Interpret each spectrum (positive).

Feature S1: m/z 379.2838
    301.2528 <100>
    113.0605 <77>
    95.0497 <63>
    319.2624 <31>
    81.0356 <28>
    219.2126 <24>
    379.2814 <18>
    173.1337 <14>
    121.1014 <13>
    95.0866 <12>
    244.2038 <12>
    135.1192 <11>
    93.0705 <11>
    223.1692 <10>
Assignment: Losses from the precursor: C2H4O2 to 319.2624. Fragments: 301.2528 C21H33O+, 113.0605 C6H9O2+. Likely formula C23H38O4 ([M+H]+, ion C23H39O4+). (p = 0.76). RT = 7.1 min.
Chance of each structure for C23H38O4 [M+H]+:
- Persenone A, CCCCCC=CCC=CCCCCCC=CC(=O)CC(O)COC(C)=O, p=0.18
- C=C(CC(=O)C(C)CCCC1(C)CCCC(=CCOC(C)=O)CO1)C(C)C, p=0.04
- not listed, p=0.78

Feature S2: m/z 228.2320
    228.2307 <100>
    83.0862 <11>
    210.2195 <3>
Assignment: Best ion formula, uncertain: C14H30NO+. A better scan would help confirm this. (p = 0.82). RT = 7.2 min

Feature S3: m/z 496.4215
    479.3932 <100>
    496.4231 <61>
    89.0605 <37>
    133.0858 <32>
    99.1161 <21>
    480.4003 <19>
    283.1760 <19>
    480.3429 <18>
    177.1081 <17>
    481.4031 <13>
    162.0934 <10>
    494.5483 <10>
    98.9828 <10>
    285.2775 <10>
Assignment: Losses from the precursor: NH3 to 479.3932. Peaks explained: 479.3932 C26H55O7+, 99.1161 C7H15+. Likely formula C26H54O7 ([M+NH4]+, ion C26H58NO7+). (p = 0.75). RT = 7.3 min.
Chance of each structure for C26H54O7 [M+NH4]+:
- 3,6,9,12,15,18-Hexaoxadotriacontan-1-ol, CCCCCCCCCCCCCCOCCOCCOCCOCCOCCOCCO, p=0.38
- not listed, p=0.62

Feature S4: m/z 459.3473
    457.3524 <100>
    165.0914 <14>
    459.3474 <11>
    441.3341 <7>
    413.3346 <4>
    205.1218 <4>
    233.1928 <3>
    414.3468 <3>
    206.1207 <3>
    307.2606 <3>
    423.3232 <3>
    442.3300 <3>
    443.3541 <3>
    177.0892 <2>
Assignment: Composition C29H47O4+; not identified further. A better scan would help confirm this. Much of the strong signal is not assigned to this ion. RT = 7.3 min

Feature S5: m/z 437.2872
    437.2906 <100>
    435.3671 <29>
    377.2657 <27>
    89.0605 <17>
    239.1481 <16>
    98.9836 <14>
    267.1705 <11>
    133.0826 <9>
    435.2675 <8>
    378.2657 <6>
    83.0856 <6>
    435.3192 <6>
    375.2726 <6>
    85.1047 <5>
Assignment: Losses from the precursor: C2H4O2 to 377.2657. Best ion formula, uncertain: C25H41O6+. A better scan would help confirm this. RT = 7.3 min

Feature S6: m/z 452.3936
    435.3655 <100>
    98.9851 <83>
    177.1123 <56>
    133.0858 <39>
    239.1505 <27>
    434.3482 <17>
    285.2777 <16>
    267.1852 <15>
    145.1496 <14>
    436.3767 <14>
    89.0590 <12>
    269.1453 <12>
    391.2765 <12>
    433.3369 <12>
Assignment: Losses from the precursor: NH3 to 435.3655. Composition C24H54NO6+; not identified further. A better scan would help confirm this. RT = 7.3 min

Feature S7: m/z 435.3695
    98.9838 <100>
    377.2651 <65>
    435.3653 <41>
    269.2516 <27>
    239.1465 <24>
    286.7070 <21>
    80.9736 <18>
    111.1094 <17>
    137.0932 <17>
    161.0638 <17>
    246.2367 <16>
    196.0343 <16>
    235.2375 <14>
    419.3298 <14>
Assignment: Composition C24H51O6+; not identified further. A better scan would help confirm this. Much of the strong signal is not assigned to this ion. RT = 7.3 min

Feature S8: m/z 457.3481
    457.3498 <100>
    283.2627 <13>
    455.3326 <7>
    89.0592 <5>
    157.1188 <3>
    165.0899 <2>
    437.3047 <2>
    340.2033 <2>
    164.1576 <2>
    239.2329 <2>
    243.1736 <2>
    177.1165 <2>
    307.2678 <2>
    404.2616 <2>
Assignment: By mass alone: 89.0592 C4H9O2+. Often a marker: 89.0592 (polyethylene glycol unit); isomers are possible. No formula scored well. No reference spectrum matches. RT = 7.3 min

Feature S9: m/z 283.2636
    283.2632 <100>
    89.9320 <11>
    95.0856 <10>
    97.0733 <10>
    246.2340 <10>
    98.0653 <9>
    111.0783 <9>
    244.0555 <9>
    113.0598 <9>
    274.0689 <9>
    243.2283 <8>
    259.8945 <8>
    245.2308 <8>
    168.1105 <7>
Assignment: Composition C18H35O2+; not identified further. A better scan would help confirm this. RT = 7.4 min

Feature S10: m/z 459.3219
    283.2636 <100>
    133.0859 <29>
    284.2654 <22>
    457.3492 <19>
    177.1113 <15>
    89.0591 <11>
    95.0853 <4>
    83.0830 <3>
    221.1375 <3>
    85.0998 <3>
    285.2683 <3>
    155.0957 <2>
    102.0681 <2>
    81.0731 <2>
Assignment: By mass alone: 89.0591 C4H9O2+. No formula scored well. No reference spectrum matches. RT = 7.4 min

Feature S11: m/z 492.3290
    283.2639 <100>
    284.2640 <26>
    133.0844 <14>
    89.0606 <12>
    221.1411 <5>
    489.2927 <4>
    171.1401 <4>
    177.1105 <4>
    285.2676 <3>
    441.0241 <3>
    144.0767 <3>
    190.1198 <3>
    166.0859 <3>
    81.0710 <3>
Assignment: Best ion formula, uncertain: C28H46NO6+. A better scan would help confirm this. (p = 0.80). RT = 7.4 min

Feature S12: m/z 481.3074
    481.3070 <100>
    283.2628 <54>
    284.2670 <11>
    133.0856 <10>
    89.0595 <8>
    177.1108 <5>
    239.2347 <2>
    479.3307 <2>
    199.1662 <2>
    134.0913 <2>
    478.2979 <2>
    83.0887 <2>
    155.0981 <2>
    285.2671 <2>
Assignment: Best ion formula, uncertain: C29H46KO3+. This ion alone may not settle the call. (p = 0.51). RT = 7.4 min

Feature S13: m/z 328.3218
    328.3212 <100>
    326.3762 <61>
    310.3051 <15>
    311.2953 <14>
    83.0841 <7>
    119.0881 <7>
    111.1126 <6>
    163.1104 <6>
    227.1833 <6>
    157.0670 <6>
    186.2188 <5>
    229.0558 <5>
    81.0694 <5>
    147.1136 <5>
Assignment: Losses from the precursor: NH3 to 311.2953. Peaks explained: 311.2953 C20H39O2+, 81.0694 C6H9+. Best ion formula, uncertain: C20H42NO2+. RT = 7.4 min

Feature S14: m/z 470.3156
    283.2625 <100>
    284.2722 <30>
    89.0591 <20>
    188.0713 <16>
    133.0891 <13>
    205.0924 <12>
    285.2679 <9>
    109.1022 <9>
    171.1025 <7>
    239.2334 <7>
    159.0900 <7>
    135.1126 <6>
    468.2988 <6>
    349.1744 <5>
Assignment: By mass alone: 135.1126 C5H15N2O2+, 89.0591 C4H9O2+. Often a marker: 89.0591 (polyethylene glycol unit); isomers are possible. No formula scored well. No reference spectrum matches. RT = 7.4 min

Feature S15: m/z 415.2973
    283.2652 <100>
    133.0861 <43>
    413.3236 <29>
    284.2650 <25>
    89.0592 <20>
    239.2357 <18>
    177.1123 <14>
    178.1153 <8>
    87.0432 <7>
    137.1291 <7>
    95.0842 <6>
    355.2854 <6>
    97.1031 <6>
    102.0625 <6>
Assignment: By mass alone: 89.0592 C4H9O2+, 87.0432 C4H7O2+. Often a marker: 89.0592 (polyethylene glycol unit); isomers are possible. No formula scored well. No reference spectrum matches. RT = 7.4 min

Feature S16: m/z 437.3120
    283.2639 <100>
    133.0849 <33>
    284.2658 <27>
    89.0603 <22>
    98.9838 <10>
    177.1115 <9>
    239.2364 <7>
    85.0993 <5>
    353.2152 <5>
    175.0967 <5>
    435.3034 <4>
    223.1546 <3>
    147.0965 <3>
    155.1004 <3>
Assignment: Best ion formula, uncertain: C22H45O8+. A better scan would help confirm this. (p = 0.76). RT = 7.4 min

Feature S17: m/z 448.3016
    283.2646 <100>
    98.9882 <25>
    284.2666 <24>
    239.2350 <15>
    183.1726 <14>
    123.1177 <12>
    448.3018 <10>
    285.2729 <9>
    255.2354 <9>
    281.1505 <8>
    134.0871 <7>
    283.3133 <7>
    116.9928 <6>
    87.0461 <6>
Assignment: No formula scored well. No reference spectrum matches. RT = 7.4 min

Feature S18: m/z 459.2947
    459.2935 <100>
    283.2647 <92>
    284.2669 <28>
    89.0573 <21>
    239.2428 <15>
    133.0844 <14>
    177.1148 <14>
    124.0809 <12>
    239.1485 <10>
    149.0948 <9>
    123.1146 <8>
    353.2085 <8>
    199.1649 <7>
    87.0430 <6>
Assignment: Fragment formulas: 239.1485 C10H23O6+, 149.0948 C10H13O+, 87.0430 C4H7O2+. Best ion formula, uncertain: C24H43O8+. RT = 7.4 min

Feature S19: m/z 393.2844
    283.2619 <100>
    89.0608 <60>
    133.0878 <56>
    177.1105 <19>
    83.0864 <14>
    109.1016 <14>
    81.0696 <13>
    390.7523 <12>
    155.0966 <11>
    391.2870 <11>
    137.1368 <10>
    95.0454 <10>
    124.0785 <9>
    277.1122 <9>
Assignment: By mass alone: 109.1016 C8H13+, 81.0696 C6H9+. No formula scored well. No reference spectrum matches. RT = 7.4 min

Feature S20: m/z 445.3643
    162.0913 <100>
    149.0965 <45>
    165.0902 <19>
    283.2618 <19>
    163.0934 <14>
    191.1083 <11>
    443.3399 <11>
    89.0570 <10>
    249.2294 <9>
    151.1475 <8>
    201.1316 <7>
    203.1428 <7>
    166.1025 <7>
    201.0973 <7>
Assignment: Best ion formula, uncertain: C29H49O3+. A better scan would help confirm this. RT = 7.4 min

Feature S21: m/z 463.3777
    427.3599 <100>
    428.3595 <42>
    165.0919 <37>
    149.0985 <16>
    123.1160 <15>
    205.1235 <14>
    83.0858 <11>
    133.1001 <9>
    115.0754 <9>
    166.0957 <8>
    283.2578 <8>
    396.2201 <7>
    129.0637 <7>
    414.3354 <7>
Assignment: Main product ions: 123.1160 C9H15+, 115.0754 C6H11O2+, 83.0858 C6H11+. Best ion formula, uncertain: C29H51O4+. RT = 7.4 min

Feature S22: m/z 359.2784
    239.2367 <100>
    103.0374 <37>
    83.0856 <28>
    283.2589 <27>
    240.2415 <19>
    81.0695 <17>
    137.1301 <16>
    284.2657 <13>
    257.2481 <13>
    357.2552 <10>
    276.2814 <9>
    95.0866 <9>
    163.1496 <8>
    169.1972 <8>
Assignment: Assigned ions: 257.2481 C16H33O2+, 239.2367 C16H31O+, 83.0856 C6H11+, 81.0695 C6H9+. Best ion formula, uncertain: C20H39O5+. (p = 0.77). RT = 7.5 min.
Chance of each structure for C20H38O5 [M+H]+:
- 2,3-dihydroxypropyl 2-tetradecyloxirane-2-carboxylate, CCCCCCCCCCCCCCC1(C(=O)OCC(O)CO)CO1, p=0.07
- (2-formyloxy-3-hydroxypropyl) hexadecanoate, CCCCCCCCCCCCCCCC(=O)OCC(CO)OC=O, p=0.04
- CCCCCCCCCCCCCCCC(=O)OCC(C)(O)C(=O)O (in silico), p=0.03
- not listed, p=0.86

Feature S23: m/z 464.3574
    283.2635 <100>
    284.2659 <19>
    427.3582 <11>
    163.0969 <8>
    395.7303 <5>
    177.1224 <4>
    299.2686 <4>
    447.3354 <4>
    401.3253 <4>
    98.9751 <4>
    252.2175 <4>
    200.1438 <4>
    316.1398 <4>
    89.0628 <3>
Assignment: Main product ions: 401.3253 C23H45O5+, 283.2635 C18H35O2+, 163.0969 C7H15O4+. Best ion formula, uncertain: C24H50NO7+. (p = 0.77). RT = 7.5 min

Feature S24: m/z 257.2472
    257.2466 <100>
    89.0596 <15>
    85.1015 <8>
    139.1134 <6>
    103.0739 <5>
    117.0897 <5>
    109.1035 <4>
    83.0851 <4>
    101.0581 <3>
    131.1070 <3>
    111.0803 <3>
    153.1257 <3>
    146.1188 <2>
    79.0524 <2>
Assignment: Main product ions: 85.1015 C6H13+, 83.0851 C6H11+. Composition C16H33O2+; not identified further. RT = 7.6 min

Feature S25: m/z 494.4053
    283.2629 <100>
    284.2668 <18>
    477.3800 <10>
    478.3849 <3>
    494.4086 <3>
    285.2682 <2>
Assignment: Losses from the precursor: NH3 to 477.3800. Composition C26H56NO7+; not identified further. Much of the strong signal is not assigned to this ion. RT = 7.6 min

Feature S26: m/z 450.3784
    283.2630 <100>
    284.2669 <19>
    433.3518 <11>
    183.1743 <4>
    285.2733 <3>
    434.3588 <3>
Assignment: Losses from the precursor: NH3 to 433.3518. Composition C24H52NO6+; not identified further. Much of the strong signal is not assigned to this ion. RT = 7.6 min

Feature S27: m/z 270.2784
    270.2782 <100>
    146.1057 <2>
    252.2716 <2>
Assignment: Composition C17H36NO+; not identified further. A better scan would help confirm this. RT = 7.6 min

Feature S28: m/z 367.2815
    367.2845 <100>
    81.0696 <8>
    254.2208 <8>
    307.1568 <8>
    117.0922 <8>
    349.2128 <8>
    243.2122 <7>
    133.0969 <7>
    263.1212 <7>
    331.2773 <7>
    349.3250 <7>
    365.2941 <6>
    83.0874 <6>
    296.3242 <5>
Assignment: Best ion formula, uncertain: C22H39O4+. A better scan would help confirm this. RT = 7.6 min

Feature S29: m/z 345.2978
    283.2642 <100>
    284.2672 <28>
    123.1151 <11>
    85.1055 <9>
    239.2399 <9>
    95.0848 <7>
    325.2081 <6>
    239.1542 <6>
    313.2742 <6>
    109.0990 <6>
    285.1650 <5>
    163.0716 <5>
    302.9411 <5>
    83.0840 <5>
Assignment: Tentatively 2-(2-hydroxyethoxy)ethyl hexadecanoate, CCCCCCCCCCCCCCCC(=O)OCCOCCO or a related isomer (C20H40O4, [M+H]+). A better scan would help confirm this. (p = 0.56). RT = 7.7 min.
Chance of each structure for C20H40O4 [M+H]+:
- 2-(2-hydroxyethoxy)ethyl hexadecanoate, CCCCCCCCCCCCCCCC(=O)OCCOCCO, p=0.56
- not listed, p=0.44

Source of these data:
Species: Homo sapiens
Acquired on: maXis impact HD
Sample: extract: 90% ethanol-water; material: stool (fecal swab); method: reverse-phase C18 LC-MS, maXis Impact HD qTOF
Study: American Gut Phase 1 - Metabolomics
MassIVE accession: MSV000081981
